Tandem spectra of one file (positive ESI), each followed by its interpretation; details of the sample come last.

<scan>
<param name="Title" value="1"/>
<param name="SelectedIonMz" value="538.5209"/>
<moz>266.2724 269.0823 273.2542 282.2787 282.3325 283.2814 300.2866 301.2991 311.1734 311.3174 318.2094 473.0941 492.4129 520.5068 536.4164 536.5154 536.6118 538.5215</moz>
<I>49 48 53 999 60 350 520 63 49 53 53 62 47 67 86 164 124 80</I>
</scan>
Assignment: C34H68NO3+; most likely C34H67NO3 as [M+H]+. No structure assigned. RT 13.4 min.
Peaks: 538.5215 C34H68NO3+ precursor; 520.5068 C34H66NO2+ (loss of H2O); 300.2866 C18H38NO2+; 282.2787 C18H36NO+; 273.2542 C20H33+

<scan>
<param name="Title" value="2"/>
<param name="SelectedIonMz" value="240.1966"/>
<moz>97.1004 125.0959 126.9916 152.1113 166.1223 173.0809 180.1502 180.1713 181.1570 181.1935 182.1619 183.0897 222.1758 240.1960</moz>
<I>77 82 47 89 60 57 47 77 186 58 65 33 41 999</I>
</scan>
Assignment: Ion formula probably C14H26NO2+. A better scan would help confirm this. RT 13.5 min.
Peaks: 240.1960 C14H26NO2+ precursor; 181.1935 C13H25+ (loss of CHNO2); 181.1570 C12H21O+ (loss of C2H5NO); 166.1223 C10H16NO+ (loss of C4H10O); 125.0959 C8H13O+; 97.1004 C7H13+

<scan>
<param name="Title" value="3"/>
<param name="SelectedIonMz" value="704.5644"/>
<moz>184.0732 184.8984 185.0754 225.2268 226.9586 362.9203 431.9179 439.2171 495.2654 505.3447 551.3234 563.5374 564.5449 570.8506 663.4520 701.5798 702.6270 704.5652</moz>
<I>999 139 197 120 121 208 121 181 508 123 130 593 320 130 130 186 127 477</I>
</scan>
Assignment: Ion formula probably C39H79NO7P+. RT 13.5 min.

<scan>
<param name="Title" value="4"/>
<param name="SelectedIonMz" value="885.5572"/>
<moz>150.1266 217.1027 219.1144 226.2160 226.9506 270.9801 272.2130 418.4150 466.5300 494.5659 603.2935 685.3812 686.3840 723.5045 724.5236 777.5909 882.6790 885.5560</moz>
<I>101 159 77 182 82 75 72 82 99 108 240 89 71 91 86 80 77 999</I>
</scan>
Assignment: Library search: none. No confident formula. Losses from the precursor: C6H10O5 to 723.5045. RT 13.5 min.

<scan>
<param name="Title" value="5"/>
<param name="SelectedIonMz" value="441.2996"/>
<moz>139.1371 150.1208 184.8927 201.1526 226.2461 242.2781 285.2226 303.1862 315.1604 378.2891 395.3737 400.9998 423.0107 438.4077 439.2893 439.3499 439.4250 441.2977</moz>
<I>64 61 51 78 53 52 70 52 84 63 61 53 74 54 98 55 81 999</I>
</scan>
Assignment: Ion formula C26H42NaO4+; adduct and structure open. Another ion of the same compound would help confirm this. RT 13.5 min.

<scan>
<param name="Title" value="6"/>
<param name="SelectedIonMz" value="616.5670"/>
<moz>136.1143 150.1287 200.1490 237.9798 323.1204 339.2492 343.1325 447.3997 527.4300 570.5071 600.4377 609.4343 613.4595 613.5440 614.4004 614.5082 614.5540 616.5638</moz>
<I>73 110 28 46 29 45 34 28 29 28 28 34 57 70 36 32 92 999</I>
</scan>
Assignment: Ion formula probably C38H75NNaO3+. Another ion of the same compound would help confirm this. RT 13.8 min.

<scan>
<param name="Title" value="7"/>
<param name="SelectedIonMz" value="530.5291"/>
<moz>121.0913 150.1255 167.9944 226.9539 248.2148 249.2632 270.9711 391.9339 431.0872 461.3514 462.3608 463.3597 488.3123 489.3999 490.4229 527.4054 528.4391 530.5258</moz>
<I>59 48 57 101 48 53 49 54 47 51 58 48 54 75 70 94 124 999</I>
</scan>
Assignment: Ion formula probably C34H69NNaO+. Another ion of the same compound would help confirm this. RT 13.9 min.

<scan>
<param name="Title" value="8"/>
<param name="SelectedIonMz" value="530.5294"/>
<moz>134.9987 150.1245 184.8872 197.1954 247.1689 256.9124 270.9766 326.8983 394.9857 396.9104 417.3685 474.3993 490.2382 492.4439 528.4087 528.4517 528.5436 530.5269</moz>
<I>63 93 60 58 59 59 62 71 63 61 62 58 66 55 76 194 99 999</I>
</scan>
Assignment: Ion formula probably C34H69NNaO+. Another ion of the same compound would help confirm this. RT 13.9 min.

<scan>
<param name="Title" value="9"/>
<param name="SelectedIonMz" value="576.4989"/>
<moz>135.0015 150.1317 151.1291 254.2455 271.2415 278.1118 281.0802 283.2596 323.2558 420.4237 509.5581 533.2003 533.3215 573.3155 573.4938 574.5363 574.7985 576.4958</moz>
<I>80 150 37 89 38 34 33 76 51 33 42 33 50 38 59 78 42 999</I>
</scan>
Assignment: Ion formula probably C34H67NNaO4+. Another ion of the same compound would help confirm this. RT 14.0 min.

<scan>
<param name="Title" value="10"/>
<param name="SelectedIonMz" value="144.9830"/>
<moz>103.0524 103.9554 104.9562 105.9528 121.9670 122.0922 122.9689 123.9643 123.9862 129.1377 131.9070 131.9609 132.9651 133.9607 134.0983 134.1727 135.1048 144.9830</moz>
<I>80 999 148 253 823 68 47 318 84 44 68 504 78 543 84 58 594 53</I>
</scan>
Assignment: Reads as inorganic or metal-containing ion. RT 14.0 min.

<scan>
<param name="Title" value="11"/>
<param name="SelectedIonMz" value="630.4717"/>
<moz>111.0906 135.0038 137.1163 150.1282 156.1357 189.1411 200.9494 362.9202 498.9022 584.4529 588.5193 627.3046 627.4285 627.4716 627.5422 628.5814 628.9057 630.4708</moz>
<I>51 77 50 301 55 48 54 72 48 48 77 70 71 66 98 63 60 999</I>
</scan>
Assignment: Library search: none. No confident formula. Small ions: 150.1282 C10H16N+. RT 14.1 min.

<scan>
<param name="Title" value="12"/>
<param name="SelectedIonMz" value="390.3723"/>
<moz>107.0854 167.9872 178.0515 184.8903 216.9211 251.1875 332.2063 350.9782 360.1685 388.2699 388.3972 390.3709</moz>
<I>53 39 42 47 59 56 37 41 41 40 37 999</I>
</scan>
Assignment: Ion formula C24H49NNaO+; adduct and structure open. Another ion of the same compound would help confirm this. RT 14.2 min.

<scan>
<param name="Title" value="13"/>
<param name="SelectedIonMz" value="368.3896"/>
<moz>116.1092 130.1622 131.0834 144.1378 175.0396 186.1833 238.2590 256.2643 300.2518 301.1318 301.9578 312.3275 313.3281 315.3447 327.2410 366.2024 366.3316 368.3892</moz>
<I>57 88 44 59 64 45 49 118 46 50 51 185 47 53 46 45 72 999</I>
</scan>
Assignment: Ion formula probably C24H50NO+. RT 14.2 min.

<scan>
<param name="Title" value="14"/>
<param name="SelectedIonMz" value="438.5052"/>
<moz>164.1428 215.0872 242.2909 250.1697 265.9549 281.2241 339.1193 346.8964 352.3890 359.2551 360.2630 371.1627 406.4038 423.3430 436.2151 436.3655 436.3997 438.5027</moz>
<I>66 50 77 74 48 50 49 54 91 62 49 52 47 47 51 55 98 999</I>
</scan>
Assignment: Ion formula probably C30H64N+. A better scan would help confirm this. RT 14.3 min.

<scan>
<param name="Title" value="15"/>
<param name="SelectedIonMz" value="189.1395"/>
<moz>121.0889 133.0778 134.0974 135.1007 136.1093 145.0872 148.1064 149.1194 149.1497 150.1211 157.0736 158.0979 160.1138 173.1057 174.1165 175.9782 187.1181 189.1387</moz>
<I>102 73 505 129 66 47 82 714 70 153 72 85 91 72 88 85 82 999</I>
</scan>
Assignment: Ion formula C12H17N2+; adduct and structure open. A better scan would help confirm this. RT 14.4 min.
Peaks: 189.1387 C12H17N2+ precursor; 173.1057 C11H13N2+ (loss of CH4); 158.0979 C11H12N+ (loss of CH5N); 134.0974 C9H12N+ (loss of C3H5N)

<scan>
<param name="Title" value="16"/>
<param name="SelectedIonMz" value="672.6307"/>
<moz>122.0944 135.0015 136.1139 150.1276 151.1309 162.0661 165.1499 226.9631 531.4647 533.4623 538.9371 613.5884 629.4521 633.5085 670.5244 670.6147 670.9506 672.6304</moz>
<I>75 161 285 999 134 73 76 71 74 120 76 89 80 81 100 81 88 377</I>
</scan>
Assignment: Tentatively the lipid Cer 42:1;O2 (C42H83NO3, [M+Na]+). Another ion of the same compound would help confirm this. RT 14.5 min.
Peaks: 672.6304 C42H83NNaO3+ precursor; 150.1276 C10H16N+

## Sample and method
Organism or sample type: Streptococcus parasanguinis
Mass spectrometer: maXis
Material: biofilm extract
Dataset: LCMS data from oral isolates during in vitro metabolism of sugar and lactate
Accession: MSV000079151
